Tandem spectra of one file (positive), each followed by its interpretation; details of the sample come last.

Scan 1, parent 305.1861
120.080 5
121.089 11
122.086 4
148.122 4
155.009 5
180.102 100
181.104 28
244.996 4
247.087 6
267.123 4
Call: Ion C17H25N2O3+, likely [M+H]+ of C17H24N2O3; structure open. This scan alone may not settle the call. Confidence 0.73. tR 252 s.
Peak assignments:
120.080 C8H10N+
121.089 C8H11N+•
180.102 C10H14NO2+

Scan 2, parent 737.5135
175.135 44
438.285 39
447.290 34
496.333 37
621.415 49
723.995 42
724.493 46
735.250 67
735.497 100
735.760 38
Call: Formula: undetermined. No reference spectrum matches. tR 688 s.

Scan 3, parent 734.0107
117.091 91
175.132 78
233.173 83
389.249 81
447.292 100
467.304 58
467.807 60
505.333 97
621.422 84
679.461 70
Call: Formula: undetermined. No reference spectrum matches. tR 698 s.

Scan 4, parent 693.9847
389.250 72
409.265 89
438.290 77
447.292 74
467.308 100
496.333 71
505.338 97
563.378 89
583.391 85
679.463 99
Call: Formula: undetermined. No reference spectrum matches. tR 579 s.

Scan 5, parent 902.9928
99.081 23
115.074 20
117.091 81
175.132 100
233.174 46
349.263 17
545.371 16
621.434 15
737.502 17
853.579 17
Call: By mass alone: 117.091 C6H13O2+. Formula: undetermined. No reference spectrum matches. tR 555 s.

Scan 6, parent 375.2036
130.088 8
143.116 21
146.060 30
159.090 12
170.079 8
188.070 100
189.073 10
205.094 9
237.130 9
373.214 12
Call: Ion C19H27N4O4+, likely [M+H]+ of C19H26N4O4; structure open. This scan alone may not settle the call. Confidence 0.87. tR 203 s.
Peak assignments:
146.060 C9H8NO+
159.090 C10H11N2+
188.070 C11H10NO2+
205.094 C6H13N4O4+

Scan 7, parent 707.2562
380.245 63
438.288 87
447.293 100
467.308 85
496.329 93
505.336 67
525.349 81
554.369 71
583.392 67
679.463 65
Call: Formula: undetermined. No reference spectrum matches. tR 640 s.

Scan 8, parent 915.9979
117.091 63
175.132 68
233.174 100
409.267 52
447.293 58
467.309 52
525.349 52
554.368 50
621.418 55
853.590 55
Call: By mass alone: 117.091 C6H13O2+. Formula: undetermined. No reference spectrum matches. tR 579 s.

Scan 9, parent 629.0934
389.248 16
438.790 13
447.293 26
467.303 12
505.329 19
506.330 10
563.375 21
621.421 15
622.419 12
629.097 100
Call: Formula: undetermined. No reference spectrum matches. tR 599 s.

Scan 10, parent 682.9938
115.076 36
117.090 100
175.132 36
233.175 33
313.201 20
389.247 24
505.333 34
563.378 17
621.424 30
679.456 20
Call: By mass alone: 115.076 C6H11O2+. Formula: undetermined. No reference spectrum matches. tR 566 s.

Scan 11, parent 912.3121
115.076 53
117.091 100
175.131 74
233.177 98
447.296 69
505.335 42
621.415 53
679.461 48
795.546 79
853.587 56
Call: By mass alone: 117.091 C6H13O2+, 115.076 C6H11O2+. Formula: undetermined. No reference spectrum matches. tR 574 s.

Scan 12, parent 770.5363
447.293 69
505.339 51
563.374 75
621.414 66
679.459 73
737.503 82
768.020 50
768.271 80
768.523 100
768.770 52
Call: Formula: undetermined. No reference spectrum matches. tR 623 s.

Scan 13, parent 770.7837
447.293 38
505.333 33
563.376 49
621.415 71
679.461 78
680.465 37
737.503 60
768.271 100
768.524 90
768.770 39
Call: Formula: undetermined. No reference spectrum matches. tR 625 s.

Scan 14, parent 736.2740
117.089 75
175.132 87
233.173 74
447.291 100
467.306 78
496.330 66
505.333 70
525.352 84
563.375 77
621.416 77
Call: Formula: undetermined. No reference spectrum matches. tR 702 s.

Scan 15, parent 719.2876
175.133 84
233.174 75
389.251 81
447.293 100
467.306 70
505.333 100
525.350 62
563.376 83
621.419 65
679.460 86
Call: Formula: undetermined. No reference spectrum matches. tR 675 s.

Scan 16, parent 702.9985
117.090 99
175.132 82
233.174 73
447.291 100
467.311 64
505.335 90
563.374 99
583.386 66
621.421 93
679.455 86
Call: Formula: undetermined. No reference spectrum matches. tR 616 s.

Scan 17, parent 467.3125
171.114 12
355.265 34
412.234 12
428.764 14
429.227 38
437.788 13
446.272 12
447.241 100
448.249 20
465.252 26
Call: Formula: undetermined. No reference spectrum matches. tR 299 s.

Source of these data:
Organism or sample type: Mus musculus
MS platform: impact
Method: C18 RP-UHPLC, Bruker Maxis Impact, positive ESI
Material: caecum tissue
Extract: methanol-water (1:1)
Health: healthy
Dataset: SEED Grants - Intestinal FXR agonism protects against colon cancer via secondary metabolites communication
